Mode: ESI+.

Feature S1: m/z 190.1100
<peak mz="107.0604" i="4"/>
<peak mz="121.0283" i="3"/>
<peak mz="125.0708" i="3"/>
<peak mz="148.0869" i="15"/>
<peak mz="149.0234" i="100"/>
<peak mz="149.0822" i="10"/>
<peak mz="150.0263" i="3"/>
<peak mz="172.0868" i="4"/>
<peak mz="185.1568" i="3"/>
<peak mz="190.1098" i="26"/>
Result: Small ions: 149.0822 C7H9N4+, 148.0869 C8H10N3+. Eluted at 541 s.

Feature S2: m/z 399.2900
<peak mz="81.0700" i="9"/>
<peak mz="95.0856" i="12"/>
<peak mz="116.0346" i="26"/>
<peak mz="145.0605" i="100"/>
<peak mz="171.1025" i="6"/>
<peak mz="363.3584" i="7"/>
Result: Small ions: 145.0605 C5H9N2O3+, 116.0346 C4H6NO3+, 95.0856 C7H11+, 81.0700 C6H9+. Eluted at 363 s.

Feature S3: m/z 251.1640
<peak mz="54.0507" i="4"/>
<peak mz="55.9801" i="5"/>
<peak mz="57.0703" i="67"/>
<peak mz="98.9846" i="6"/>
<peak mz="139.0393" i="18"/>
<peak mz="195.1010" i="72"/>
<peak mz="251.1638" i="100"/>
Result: Likely 3,5-Di-Tert-Butyl-4-Hydroxybenzoic Acid, CC(C)(C)c1cc(C(=O)O)cc(C(C)(C)C)c1O (C15H22O3, [M+H]+). Likely class: Benzene and substituted derivatives. Confidence 0.70. Eluted at 337 s.
Possible structures for C15H22O3 [M+H]+ (probability): 3,5-Di-Tert-Butyl-4-Hydroxybenzoic Acid, CC(C)(C)c1cc(C(=O)O)cc(C(C)(C)C)c1O: 70%; none of these: 30%
Assigned peaks: m/z 57.0703 C4H9+ (piece *C(C)(C)C); m/z 139.0393 C7H7O3+; m/z 195.1010 C11H15O3+ (piece *c1cc(C(=O)O)cc(C(C)(C)C)c1O); m/z 251.1638 precursor

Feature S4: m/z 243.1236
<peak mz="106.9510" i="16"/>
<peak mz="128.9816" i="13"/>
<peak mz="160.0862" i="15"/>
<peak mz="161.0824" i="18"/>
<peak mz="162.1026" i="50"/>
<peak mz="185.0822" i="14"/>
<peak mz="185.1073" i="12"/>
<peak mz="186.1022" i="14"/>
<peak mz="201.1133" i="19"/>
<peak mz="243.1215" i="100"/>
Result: Formula candidates: C13H15N4O+ 0.70. The first would be C13H14N4O as [M+H]+. Under C13H15N4O+: fragments: 201.1133 C11H13N4+, 186.1022 C11H12N3+, 185.1073 C12H13N2+, 185.0822 C10H9N4+, 162.1026 C9H12N3+, 161.0824 C8H9N4+, 160.0862 C9H10N3+. Losses from the precursor: C2H2O to 201.1133. Eluted at 708 s.

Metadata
Sample origin: Rattus norvegicus
MS platform: Q Exactive
Preparation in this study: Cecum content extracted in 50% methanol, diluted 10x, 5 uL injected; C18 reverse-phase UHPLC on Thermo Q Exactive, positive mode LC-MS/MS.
Setting: site MI
Extract: 50% MeOH
Method: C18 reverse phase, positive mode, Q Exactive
Material: cecum
Project: CMI - SEED - Cecum Metabolomics
Accession: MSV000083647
